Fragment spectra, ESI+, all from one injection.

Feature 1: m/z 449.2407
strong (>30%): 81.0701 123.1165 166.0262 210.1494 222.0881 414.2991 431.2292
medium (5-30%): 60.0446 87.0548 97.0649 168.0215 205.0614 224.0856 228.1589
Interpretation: Mass differences fit H2O to 431.2292. Low-mass fragments fit 87.0548 C3H7N2O+, 81.0701 C6H9+, 60.0446 C2H6NO+. Formula: undetermined. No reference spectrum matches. It comes off at 8.4 min.

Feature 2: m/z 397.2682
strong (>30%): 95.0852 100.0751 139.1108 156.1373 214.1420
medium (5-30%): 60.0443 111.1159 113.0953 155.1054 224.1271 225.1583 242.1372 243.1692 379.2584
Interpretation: Likely formula C21H36N2O5 ([M+H]+, ion C21H37N2O5+). Estimated probability 0.82. It comes off at 8.5 min.
Assigned peaks: m/z 379.2584 C21H35N2O4+ loss of H2O | m/z 243.1692 C12H23N2O3+ | m/z 242.1372 C12H20NO4+ | m/z 225.1583 C12H21N2O2+ | m/z 224.1271 C12H18NO3+ | m/z 214.1420 C11H20NO3+ | m/z 156.1373 C9H18NO+ | m/z 155.1054 C9H15O2+ | m/z 139.1108 C9H15O+ | m/z 113.0953 C7H13O+ | m/z 111.1159 C8H15+ | m/z 100.0751 C5H10NO+ | m/z 95.0852 C7H11+ | m/z 60.0443 C2H6NO+

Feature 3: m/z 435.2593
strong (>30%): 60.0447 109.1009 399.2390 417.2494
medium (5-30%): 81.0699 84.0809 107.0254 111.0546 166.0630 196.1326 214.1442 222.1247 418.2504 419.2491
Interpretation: Mass differences fit H2O to 417.2494, 2 H2O to 399.2390. Low-mass fragments fit 84.0809 C5H10N+, 81.0699 C6H9+, 60.0447 C2H6NO+. Often a marker: 84.0809 (lysine or pipecolate immonium); isomers are possible. Formula candidates: C20H40N2O6P+ 0.48. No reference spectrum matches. It comes off at 8.5 min.

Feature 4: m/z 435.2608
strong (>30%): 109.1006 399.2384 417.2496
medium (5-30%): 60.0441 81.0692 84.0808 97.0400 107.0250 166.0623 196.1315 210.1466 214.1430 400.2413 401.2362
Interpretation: Mass differences fit H2O to 417.2496, 2 H2O to 399.2384. Low-mass fragments fit 97.0400 C4H5N2O+, 84.0808 C5H10N+, 60.0441 C2H6NO+. Formula: undetermined. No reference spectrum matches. It comes off at 8.5 min.

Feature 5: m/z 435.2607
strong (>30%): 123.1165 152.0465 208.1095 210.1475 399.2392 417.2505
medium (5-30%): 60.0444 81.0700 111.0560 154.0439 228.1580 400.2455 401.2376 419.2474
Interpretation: Mass differences fit H2O to 417.2505, 2 H2O to 399.2392. Low-mass fragments fit 111.0560 C5H7N2O+, 81.0700 C6H9+, 60.0444 C2H6NO+. Formula candidates: C27H35N2O3+ 0.25. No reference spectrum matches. It comes off at 8.6 min.

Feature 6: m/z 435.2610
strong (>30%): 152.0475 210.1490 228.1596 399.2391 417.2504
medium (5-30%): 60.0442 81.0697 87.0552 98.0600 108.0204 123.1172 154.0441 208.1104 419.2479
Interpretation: Mass differences fit H2O to 417.2504, 2 H2O to 399.2391. Formula candidates: C20H40N2O6P+ 0.71; C22H35N4O5+ 0.16. Top candidate: [M+H]+ of C20H39N2O6P. Under C20H40N2O6P+: assigned ions: 417.2504 C20H38N2O5P+, 399.2391 C20H36N2O4P+, 228.1596 C12H22NO3+, 210.1490 C12H20NO2+, 152.0475 C4H11NO3P+, 123.1172 C9H15+, 98.0600 C5H8NO+, 87.0552 C3H7N2O+, 81.0697 C6H9+, 60.0442 C2H6NO+. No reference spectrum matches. It comes off at 8.4 min.

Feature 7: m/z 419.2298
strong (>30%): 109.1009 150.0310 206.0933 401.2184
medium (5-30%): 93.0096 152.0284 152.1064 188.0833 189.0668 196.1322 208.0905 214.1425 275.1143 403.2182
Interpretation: Mass differences fit H2O to 401.2184. Formula candidates: C21H31N4O5+ 0.12. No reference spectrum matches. It comes off at 8.4 min.

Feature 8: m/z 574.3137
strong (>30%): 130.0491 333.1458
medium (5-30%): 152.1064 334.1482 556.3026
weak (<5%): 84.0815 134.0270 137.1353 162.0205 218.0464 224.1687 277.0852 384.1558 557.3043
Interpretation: Formula candidates: C27H48N3O8S+ 0.23. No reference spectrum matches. It comes off at 8.5 min.

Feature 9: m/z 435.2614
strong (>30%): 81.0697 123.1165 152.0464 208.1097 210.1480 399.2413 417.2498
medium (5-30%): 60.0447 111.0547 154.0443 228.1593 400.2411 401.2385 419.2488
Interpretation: Mass differences fit H2O to 417.2498, 2 H2O to 399.2413. Low-mass fragments fit 81.0697 C6H9+, 60.0447 C2H6NO+. Formula candidates: C27H35N2O3+ 0.48. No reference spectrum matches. It comes off at 8.7 min.

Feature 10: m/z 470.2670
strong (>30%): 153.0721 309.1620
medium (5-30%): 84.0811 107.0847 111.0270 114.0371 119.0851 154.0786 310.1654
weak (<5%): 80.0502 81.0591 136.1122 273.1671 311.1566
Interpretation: Low-mass fragments fit 84.0811 C5H10N+. Formula candidates: C23H40N3O5S+ 0.11. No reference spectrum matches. It comes off at 8.5 min.

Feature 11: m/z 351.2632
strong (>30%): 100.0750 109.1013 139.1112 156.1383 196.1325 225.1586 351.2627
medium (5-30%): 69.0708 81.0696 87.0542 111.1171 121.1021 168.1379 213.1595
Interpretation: Tentative composition C20H35N2O3+. This ion alone may not settle the call. Estimated probability 0.61. It comes off at 8.7 min.
Assigned peaks: m/z 351.2627 precursor | m/z 225.1586 C12H21N2O2+ | m/z 213.1595 C11H21N2O2+ | m/z 196.1325 C11H18NO2+ | m/z 168.1379 C10H18NO+ | m/z 156.1383 C9H18NO+ | m/z 139.1112 C9H15O+ | m/z 121.1021 C9H13+ | m/z 111.1171 C8H15+ | m/z 109.1013 C8H13+ | m/z 100.0750 C5H10NO+ | m/z 87.0542 C3H7N2O+ | m/z 81.0696 C6H9+ | m/z 69.0708 C5H9+

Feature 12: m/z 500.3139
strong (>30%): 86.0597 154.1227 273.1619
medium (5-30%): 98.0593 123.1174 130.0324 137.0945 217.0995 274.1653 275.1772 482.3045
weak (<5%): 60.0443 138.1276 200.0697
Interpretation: Low-mass fragments fit 123.1174 C9H15+, 86.0597 C4H8NO+. Formula candidates: C25H46N3O5S+ 0.34. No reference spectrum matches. It comes off at 8.6 min.

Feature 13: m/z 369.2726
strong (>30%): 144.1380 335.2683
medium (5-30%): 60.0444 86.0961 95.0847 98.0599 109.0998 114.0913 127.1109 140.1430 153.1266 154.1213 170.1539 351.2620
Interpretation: Tentative composition C20H37N2O4+. Estimated probability 0.72. It comes off at 8.6 min.
Assigned peaks: m/z 351.2620 C20H35N2O3+ loss of H2O | m/z 170.1539 C10H20NO+ | m/z 154.1213 C9H16NO+ | m/z 153.1266 C10H17O+ | m/z 144.1380 C8H18NO+ | m/z 140.1430 C9H18N+ | m/z 127.1109 C8H15O+ | m/z 114.0913 C6H12NO+ | m/z 109.0998 C8H13+ | m/z 98.0599 C5H8NO+ | m/z 95.0847 C7H11+ | m/z 86.0961 C5H12N+ | m/z 60.0444 C2H6NO+

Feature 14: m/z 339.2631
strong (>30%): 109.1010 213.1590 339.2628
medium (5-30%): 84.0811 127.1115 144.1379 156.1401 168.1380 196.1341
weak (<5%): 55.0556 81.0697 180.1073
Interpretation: Likely formula C19H34N2O3 ([M+H]+, ion C19H35N2O3+). Estimated probability 0.71. It comes off at 8.6 min.
Assigned peaks: m/z 339.2628 precursor | m/z 213.1590 C11H21N2O2+ | m/z 196.1341 C11H18NO2+ | m/z 168.1380 C10H18NO+ | m/z 144.1379 C8H18NO+ | m/z 127.1115 C8H15O+ | m/z 109.1010 C8H13+ | m/z 84.0811 C5H10N+ | m/z 81.0697 C6H9+ | m/z 55.0556 C4H7+

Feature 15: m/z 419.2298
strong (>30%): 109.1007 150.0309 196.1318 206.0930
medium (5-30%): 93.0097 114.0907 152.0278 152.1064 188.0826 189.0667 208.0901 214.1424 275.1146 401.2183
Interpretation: Mass differences fit H2O to 401.2183. Formula: undetermined. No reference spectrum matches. It comes off at 8.4 min.

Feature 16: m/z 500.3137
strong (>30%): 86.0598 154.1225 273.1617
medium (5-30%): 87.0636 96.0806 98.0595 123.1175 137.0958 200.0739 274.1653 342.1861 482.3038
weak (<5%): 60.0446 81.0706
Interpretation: Mass differences fit H2O to 482.3038. Low-mass fragments fit 123.1175 C9H15+, 96.0806 C6H10N+, 86.0598 C4H8NO+. Formula candidates: C25H46N3O5S+ 0.50. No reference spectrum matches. It comes off at 8.5 min.

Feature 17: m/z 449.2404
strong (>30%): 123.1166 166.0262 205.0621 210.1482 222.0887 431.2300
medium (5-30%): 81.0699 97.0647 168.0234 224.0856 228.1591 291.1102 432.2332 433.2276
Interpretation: Mass differences fit H2O to 431.2300. Low-mass fragments fit 81.0699 C6H9+. Formula candidates: C22H33N4O6+ 0.09. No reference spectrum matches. It comes off at 8.3 min.

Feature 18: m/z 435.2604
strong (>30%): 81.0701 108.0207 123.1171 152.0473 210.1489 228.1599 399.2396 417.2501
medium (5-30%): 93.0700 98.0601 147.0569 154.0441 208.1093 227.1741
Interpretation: Mass differences fit H2O to 417.2501, 2 H2O to 399.2396. Formula candidates: C20H40N2O6P+ 0.70. Top candidate: [M+H]+ of C20H39N2O6P. Under C20H40N2O6P+: fragment formulas: 417.2501 C20H38N2O5P+, 399.2396 C20H36N2O4P+, 228.1599 C12H22NO3+, 227.1741 C12H23N2O2+, 210.1489 C12H20NO2+, 208.1093 C8H19NO3P+, 152.0473 C4H11NO3P+, 123.1171 C9H15+, 98.0601 C5H8NO+, 93.0700 C7H9+, 81.0701 C6H9+. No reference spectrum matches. It comes off at 8.4 min.

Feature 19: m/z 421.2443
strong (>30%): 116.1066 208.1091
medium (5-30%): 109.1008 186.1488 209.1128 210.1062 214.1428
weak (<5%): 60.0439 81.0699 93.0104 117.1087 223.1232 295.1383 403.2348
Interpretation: Formula candidates: C21H33N4O5+ 0.29. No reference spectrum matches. It comes off at 8.5 min.

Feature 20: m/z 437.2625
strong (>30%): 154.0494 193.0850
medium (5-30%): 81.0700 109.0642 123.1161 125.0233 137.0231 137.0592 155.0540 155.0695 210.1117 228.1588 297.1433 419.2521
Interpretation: Tentative composition C21H38N2NaO6+. This ion alone may not settle the call. Estimated probability 0.88. It comes off at 8.4 min.
Assigned peaks: m/z 419.2521 C21H36N2NaO5+ loss of H2O | m/z 155.0695 C8H11O3+ | m/z 154.0494 C7H8NO3+ | m/z 137.0592 C8H9O2+ | m/z 137.0231 C7H5O3+ | m/z 125.0233 C6H5O3+ | m/z 123.1161 C9H15+ | m/z 109.0642 C7H9O+ | m/z 81.0700 C6H9+

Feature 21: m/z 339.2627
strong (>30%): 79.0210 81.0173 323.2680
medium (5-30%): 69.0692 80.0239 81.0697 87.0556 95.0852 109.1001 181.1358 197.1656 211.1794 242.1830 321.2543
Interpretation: Tentative composition C19H35N2O3+. May be an in-source fragment. Much of the strong signal is not assigned to this ion. It comes off at 8.3 min.

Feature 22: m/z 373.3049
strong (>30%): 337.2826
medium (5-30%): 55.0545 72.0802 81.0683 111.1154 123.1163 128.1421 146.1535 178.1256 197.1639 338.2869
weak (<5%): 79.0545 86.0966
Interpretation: Tentative composition C20H41N2O4+. Estimated probability 0.58. It comes off at 8.6 min.
Assigned peaks: m/z 337.2826 C20H37N2O2+ loss of 2 H2O | m/z 197.1639 C11H21N2O+ | m/z 146.1535 C8H20NO+ | m/z 128.1421 C8H18N+ | m/z 123.1163 C9H15+ | m/z 111.1154 C8H15+ | m/z 86.0966 C5H12N+ | m/z 81.0683 C6H9+ | m/z 79.0545 C6H7+ | m/z 72.0802 C4H10N+ | m/z 55.0545 C4H7+

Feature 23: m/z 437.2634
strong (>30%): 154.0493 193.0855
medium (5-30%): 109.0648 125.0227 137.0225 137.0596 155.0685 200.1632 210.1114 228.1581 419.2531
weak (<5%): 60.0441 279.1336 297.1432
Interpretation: Tentative composition C23H37N2O6+. Estimated probability 0.66. It comes off at 8.4 min.
Assigned peaks: m/z 419.2531 C23H35N2O5+ loss of H2O | m/z 297.1432 C14H21N2O5+ | m/z 279.1336 C14H19N2O4+ | m/z 228.1581 C12H22NO3+ | m/z 210.1114 C11H16NO3+ | m/z 200.1632 C11H22NO2+ | m/z 193.0855 C11H13O3+ | m/z 155.0685 C8H11O3+ | m/z 154.0493 C7H8NO3+ | m/z 137.0596 C8H9O2+ | m/z 137.0225 C7H5O3+ | m/z 125.0227 C6H5O3+ | m/z 109.0648 C7H9O+ | m/z 60.0441 C2H6NO+

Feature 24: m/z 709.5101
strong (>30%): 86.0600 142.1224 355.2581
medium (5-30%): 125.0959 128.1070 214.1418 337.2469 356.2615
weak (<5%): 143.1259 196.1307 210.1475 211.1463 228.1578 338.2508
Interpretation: Tentative composition C38H69N4O8+. Estimated probability 0.69. It comes off at 8.4 min.
Assigned peaks: m/z 355.2581 C19H35N2O4+ | m/z 211.1463 C16H19+ | m/z 142.1224 C8H16NO+ | m/z 128.1070 C7H14NO+ | m/z 125.0959 C8H13O+ | m/z 86.0600 C4H8NO+

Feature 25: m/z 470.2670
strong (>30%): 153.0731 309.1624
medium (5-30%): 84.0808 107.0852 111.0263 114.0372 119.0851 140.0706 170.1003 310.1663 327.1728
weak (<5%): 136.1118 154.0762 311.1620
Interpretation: Low-mass fragments fit 84.0808 C5H10N+. Formula candidates: C23H40N3O5S+ 0.09. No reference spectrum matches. It comes off at 8.5 min.

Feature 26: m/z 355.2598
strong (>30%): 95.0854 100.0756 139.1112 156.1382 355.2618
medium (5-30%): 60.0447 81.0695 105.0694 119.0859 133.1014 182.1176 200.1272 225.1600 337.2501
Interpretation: Likely formula C19H34N2O4 ([M+H]+, ion C19H35N2O4+). Estimated probability 0.79. It comes off at 8.3 min.
Assigned peaks: m/z 355.2618 precursor | m/z 337.2501 C19H33N2O3+ loss of H2O | m/z 225.1600 C12H21N2O2+ | m/z 200.1272 C10H18NO3+ | m/z 182.1176 C10H16NO2+ | m/z 156.1382 C9H18NO+ | m/z 139.1112 C9H15O+ | m/z 133.1014 C10H13+ | m/z 119.0859 C9H11+ | m/z 105.0694 C8H9+ | m/z 100.0756 C5H10NO+ | m/z 95.0854 C7H11+ | m/z 81.0695 C6H9+ | m/z 60.0447 C2H6NO+

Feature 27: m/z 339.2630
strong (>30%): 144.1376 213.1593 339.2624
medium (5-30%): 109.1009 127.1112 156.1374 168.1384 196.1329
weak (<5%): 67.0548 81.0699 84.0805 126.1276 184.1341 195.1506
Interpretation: Likely formula C19H34N2O3 ([M+H]+, ion C19H35N2O3+). Estimated probability 0.70. It comes off at 8.6 min.
Assigned peaks: m/z 339.2624 precursor | m/z 213.1593 C11H21N2O2+ | m/z 196.1329 C11H18NO2+ | m/z 195.1506 C11H19N2O+ | m/z 184.1341 C10H18NO2+ | m/z 168.1384 C10H18NO+ | m/z 156.1374 C9H18NO+ | m/z 144.1376 C8H18NO+ | m/z 127.1112 C8H15O+ | m/z 126.1276 C8H16N+ | m/z 109.1009 C8H13+ | m/z 84.0805 C5H10N+ | m/z 81.0699 C6H9+ | m/z 67.0548 C5H7+

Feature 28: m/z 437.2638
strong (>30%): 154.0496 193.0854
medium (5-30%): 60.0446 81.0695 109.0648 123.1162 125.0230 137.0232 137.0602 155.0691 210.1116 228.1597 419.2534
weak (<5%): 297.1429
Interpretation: Tentative composition C23H37N2O6+. Estimated probability 0.66. It comes off at 8.4 min.
Assigned peaks: m/z 419.2534 C23H35N2O5+ loss of H2O | m/z 297.1429 C14H21N2O5+ | m/z 228.1597 C12H22NO3+ | m/z 210.1116 C11H16NO3+ | m/z 193.0854 C11H13O3+ | m/z 155.0691 C8H11O3+ | m/z 154.0496 C7H8NO3+ | m/z 137.0602 C8H9O2+ | m/z 137.0232 C7H5O3+ | m/z 125.0230 C6H5O3+ | m/z 123.1162 C9H15+ | m/z 109.0648 C7H9O+ | m/z 81.0695 C6H9+ | m/z 60.0446 C2H6NO+

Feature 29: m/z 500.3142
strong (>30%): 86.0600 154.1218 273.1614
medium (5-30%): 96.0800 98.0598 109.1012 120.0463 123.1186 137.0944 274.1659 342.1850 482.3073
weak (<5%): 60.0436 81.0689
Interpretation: Low-mass fragments fit 109.1012 C8H13+, 86.0600 C4H8NO+. Formula candidates: C25H46N3O5S+ 0.37. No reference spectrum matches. It comes off at 8.5 min.

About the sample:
Organism or sample type: Streptomyces coelicolor
Mass spectrometer: ESI-qQTOF Impact II
Preparation in this study: Ethyl acetate extraction of 100 ml cultures, resuspended in DMSO; UPLC BEH C18 with water/acetonitrile gradient, Bruker Impact II qTOF, positive mode, data-dependent MS/MS.
Medium: A1 medium
Method: positive mode LC-MS/MS
Extract: ethyl acetate crude extract
Strain: M1146-epn/tmc
Genotype: heterologous expression of epn/tmc cluster
Title: Streptomyces sp. BRA-346 HeterologousExpression
